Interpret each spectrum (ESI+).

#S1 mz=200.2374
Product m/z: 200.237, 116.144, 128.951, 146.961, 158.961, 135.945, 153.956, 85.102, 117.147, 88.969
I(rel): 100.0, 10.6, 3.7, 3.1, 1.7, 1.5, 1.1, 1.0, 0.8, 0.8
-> The ion is C13H30N+. Retention 3.5 min.

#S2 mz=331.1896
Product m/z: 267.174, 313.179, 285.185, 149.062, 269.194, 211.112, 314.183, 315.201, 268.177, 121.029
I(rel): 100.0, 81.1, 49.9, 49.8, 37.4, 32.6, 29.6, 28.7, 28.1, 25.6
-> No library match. Candidate ion formulas, none certain: C20H27O4+, score 0.86. The first would be C20H26O4 as [M+H]+. If C20H27O4+: assigned ions: 313.179 C20H25O3+, 285.185 C19H25O2+, 267.174 C19H23O+, 211.112 C15H15O+, 121.029 C7H5O2+. Mass differences fit H2O to 313.179, CH2O2 to 285.185, CH2O2 + H2O to 267.174. Retention 3.5 min.

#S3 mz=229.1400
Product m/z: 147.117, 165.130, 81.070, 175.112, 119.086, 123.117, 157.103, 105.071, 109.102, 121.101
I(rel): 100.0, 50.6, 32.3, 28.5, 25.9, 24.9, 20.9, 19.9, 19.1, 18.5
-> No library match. No confident formula. Retention 3.5 min.

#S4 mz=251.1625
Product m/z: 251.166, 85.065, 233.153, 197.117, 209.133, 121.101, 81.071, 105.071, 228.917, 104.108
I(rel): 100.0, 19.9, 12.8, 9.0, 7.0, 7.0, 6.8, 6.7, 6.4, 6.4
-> The ion is C15H23O3+. This scan alone may not settle the call. Retention 3.5 min.

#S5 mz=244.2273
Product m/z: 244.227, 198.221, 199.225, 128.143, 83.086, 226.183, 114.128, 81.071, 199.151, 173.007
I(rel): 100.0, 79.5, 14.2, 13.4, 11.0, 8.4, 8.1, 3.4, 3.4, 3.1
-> C14H30NO2+; most likely C14H29NO2 as [M+H]+. No structure assigned. Likely class: Carboxylic acids and derivatives. Confidence 0.81. Retention 3.5 min.
Chance of each structure for C14H29NO2 [M+H]+: CCCCCCCCNC(C(=O)O)C(C)CC: 0.24; 2-Amino-tetradecanoic acid, CCCCCCCCCCCCC(N)C(=O)O: 0.05; CCCCCCNC(CCCCCC)C(=O)O (in silico): 0.03; CCCCCCCNC(CCCCC)C(=O)O (in silico): 0.03; none of these: 0.65
Annotated peaks: m/z 244.227 C14H30NO2+ precursor; m/z 198.221 C13H28N+ (loss of CH2O2); m/z 128.143 C8H18N+; m/z 114.128 C7H16N+; m/z 83.086 C6H11+; m/z 81.071 C6H9+

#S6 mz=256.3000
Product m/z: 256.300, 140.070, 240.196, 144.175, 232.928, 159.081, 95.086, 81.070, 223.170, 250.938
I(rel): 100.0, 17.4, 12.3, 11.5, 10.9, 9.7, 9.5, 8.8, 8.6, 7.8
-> Ion formula probably C17H38N+. This scan alone may not settle the call. Retention 3.5 min.

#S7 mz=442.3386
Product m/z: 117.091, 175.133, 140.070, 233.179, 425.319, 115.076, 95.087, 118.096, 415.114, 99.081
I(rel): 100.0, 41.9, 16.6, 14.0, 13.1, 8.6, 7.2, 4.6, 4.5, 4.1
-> [M+NH4]+ of C21H44O8; best candidate, uncertain: PPG (7), CC(O)COC(C)COC(C)COC(C)COC(C)COC(C)COC(C)CO. Likely class: Organooxygen compounds. This scan alone may not settle the call. Confidence 0.63. Retention 3.6 min.
Chance of each structure for C21H44O8 [M+NH4]+: PPG (7), CC(O)COC(C)COC(C)COC(C)COC(C)COC(C)COC(C)CO: 0.63; CC(O)COCC(C)OCC(C)OCC(C)OCC(C)OCC(C)OCC(C)O: 0.03; none of these: 0.34
Annotated peaks: m/z 233.179 C15H23NO+•; m/z 175.133 C9H19O3+; m/z 117.091 C6H13O2+; m/z 115.076 C6H11O2+; m/z 99.081 C6H11O+; m/z 95.087 C7H11+

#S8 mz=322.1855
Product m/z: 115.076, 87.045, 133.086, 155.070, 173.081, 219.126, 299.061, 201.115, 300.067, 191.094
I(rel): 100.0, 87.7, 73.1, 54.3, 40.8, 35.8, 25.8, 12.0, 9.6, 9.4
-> Ion formula probably C14H28NO7+. Another ion of the same compound would help confirm this. Confidence 0.86. Retention 3.6 min.
Annotated peaks: m/z 219.126 C13H17NO2+•; m/z 201.115 C13H15NO+•; m/z 173.081 C8H13O4+; m/z 155.070 C8H11O3+; m/z 115.076 C6H11O2+; m/z 87.045 C4H7O2+

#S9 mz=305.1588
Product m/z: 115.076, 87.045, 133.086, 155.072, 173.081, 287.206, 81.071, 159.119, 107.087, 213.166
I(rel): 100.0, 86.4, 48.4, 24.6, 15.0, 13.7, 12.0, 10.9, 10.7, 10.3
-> [M+H]+ of C14H24O7; best candidate, uncertain: CCOC(=O)CC(C)OC(=O)CC(C)OC(=O)CC(C)O. This scan alone may not settle the call. Confidence 0.59. Retention 3.6 min.
Chance of each structure for C14H24O7 [M+H]+: CCOC(=O)CC(C)OC(=O)CC(C)OC(=O)CC(C)O: 0.59; none of these: 0.41
Annotated peaks: m/z 173.081 C8H13O4+; m/z 115.076 C6H11O2+; m/z 87.045 C4H7O2+

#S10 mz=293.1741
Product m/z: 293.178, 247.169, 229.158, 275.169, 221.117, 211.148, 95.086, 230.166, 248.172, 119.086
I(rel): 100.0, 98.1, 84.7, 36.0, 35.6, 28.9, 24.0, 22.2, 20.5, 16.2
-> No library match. No confident formula. Mass differences fit CH2O2 to 247.169, CH2O2 + H2O to 229.158. Small ions: 119.086 C9H11+, 95.086 C7H11+. Retention 3.6 min.

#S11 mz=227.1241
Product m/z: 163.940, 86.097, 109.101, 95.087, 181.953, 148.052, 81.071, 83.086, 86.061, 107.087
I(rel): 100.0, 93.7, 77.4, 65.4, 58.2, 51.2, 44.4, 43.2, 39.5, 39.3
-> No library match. No confident formula. Small ions: 83.086 C6H11+. Retention 3.6 min.

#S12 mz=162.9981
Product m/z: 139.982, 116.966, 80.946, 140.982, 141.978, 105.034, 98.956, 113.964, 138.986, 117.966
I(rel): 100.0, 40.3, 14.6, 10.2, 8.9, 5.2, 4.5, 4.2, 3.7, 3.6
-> Likely inorganic or metal-containing ion. Confidence 0.80. Retention 3.6 min.

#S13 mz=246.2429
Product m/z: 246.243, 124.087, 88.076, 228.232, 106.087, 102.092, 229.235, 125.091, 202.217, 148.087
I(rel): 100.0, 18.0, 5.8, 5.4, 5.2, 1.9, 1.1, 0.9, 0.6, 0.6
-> The ion is C14H32NO2+. Likely class: Fatty Acyls. Confidence 0.99. Retention 3.6 min.
Annotated peaks: m/z 246.243 C14H32NO2+ precursor; m/z 228.232 C14H30NO+ (loss of H2O)

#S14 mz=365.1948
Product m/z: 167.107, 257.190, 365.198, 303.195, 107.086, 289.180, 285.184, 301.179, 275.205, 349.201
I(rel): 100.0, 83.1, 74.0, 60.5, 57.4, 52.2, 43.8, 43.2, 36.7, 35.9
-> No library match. Candidate ion formulas, none certain: C20H29O6+, score 0.86. The first would be C20H28O6 as [M+H]+. If C20H29O6+: fragment formulas: 303.195 C19H27O3+, 301.179 C19H25O3+, 289.180 C18H25O3+, 285.184 C19H25O2+, 257.190 C18H25O+, 167.107 C10H15O2+, 107.086 C8H11+. Mass differences fit CH2O2 + H2O to 301.179. Retention 3.6 min.

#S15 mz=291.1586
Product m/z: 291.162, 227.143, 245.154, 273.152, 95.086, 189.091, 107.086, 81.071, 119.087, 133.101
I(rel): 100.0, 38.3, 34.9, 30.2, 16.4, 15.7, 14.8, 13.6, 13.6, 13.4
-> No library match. No confident formula. Mass differences fit CH2O2 to 245.154, CH2O2 + H2O to 227.143. Small ions: 107.086 C8H11+, 95.086 C7H11+, 81.071 C6H9+. Retention 3.7 min.

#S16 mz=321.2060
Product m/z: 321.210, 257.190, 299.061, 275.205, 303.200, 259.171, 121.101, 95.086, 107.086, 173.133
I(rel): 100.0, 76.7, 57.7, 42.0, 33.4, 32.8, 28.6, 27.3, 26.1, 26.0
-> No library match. No confident formula. Mass differences fit CH2O2 + H2O to 257.190. Small ions: 173.133 C13H17+, 107.086 C8H11+, 95.086 C7H11+. Retention 3.7 min.

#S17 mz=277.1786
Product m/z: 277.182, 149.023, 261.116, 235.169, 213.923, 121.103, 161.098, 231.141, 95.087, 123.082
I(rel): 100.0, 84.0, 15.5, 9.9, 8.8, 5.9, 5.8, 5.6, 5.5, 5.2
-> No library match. Candidate ion formulas, none certain: C17H25O3+, score 0.16. Mass differences fit C2H2O to 235.169. Retention 3.7 min.

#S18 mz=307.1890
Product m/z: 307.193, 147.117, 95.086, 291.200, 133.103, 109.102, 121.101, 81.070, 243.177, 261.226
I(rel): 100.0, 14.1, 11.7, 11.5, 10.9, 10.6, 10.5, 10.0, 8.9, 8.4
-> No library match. No confident formula. Small ions: 147.117 C11H15+, 109.102 C8H13+, 95.086 C7H11+, 81.070 C6H9+. Retention 3.7 min.

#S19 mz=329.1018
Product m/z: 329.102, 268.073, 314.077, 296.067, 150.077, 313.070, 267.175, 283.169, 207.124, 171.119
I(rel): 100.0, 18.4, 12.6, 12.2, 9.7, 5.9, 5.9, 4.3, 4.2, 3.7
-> C18H17O6+; most likely C18H16O6 as [M+H]+. No structure assigned. Retention 3.7 min.

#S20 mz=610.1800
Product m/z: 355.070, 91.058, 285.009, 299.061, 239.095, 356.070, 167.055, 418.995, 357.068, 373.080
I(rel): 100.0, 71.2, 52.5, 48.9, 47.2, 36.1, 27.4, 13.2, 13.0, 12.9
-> Likely siloxane background ion. Confidence 0.95. Retention 3.7 min.

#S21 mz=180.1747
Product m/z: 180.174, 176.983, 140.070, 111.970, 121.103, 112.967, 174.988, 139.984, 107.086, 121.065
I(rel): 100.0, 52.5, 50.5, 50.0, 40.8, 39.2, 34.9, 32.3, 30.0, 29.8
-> Ion formula probably C12H22N+. Possibly formed in the source. Some main peaks are unassigned, so the spectrum may be mixed. Retention 3.7 min.

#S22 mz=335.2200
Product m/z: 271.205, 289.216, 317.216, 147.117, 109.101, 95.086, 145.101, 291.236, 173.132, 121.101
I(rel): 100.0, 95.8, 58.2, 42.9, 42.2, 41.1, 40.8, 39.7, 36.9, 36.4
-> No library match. No confident formula. Mass differences fit CH2O2 to 289.216, CH2O2 + H2O to 271.205. Small ions: 173.132 C13H17+, 147.117 C11H15+, 145.101 C11H13+, 109.101 C8H13+, 95.086 C7H11+. Retention 3.8 min.

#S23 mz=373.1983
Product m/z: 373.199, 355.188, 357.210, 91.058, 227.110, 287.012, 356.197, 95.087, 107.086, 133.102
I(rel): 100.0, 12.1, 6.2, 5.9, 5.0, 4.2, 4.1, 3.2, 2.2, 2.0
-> Ion formula probably C20H30NaO5+. Retention 3.8 min.

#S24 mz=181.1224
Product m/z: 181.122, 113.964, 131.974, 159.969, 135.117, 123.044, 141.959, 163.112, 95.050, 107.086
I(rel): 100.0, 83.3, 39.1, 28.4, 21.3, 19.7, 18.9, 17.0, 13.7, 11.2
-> C11H17O2+; most likely C11H16O2 as [M+H]+. No structure assigned. Retention 3.8 min.

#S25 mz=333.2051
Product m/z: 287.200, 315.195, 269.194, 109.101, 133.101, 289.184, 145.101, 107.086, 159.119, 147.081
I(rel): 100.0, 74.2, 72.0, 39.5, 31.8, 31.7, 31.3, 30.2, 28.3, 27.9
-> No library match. No confident formula. Mass differences fit H2O to 315.195, CH2O2 to 287.200. Small ions: 145.101 C11H13+, 109.101 C8H13+, 107.086 C8H11+. Retention 3.8 min.

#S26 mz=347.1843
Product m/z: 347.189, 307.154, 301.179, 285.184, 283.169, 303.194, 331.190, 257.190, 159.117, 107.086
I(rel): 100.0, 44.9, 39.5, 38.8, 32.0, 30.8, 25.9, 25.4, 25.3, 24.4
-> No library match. Candidate ion formulas, none certain: C20H27O5+, score 0.77. If C20H27O5+: fragments: 307.154 C17H23O5+, 303.194 C19H27O3+, 301.179 C19H25O3+, 285.184 C19H25O2+, 283.169 C19H23O2+, 257.190 C18H25O+, 159.117 C12H15+, 107.086 C8H11+. Mass differences fit CO2 to 303.194, CH2O2 to 301.179, CH2O2 + H2O to 283.169. Retention 3.8 min.

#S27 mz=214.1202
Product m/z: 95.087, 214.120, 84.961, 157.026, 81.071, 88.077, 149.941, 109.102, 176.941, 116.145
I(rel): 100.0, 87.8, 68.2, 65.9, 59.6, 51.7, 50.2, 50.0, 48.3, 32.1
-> The ion is C12H17NNaO+. Another ion of the same compound would help confirm this. Retention 3.9 min.

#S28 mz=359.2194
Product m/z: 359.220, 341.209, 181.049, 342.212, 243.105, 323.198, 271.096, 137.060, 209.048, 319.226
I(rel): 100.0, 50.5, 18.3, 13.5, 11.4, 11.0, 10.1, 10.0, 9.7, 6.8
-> C20H32NaO4+; most likely C20H32O4 as [M+Na]+. No structure assigned. Confidence 0.78. Retention 3.9 min.
Annotated peaks: m/z 359.220 C20H32NaO4+ precursor; m/z 341.209 C20H30NaO3+ (loss of H2O); m/z 181.049 C9H9O4+; m/z 137.060 C8H9O2+

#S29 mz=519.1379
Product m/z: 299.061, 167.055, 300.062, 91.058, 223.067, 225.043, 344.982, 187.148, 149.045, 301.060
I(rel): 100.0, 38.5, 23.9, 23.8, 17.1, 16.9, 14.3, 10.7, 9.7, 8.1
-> Likely siloxane background ion. Confidence 0.95. Retention 3.9 min.

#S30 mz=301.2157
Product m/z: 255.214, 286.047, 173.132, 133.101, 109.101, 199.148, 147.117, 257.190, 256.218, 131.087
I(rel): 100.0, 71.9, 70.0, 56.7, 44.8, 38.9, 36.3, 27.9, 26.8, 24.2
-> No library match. No confident formula. Small ions: 173.132 C13H17+, 147.117 C11H15+, 109.101 C8H13+. Retention 3.9 min.

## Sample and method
Source given for the study: Homo sapiens
Acquired on: Q Exactive
Preparation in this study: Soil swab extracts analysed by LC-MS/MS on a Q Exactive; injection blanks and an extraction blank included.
Setting: pine forest
Treatment: corpse decomposition
Health: pre rupture
Time: 0 days since placement
Material: soil beneath corpse left hip
Title: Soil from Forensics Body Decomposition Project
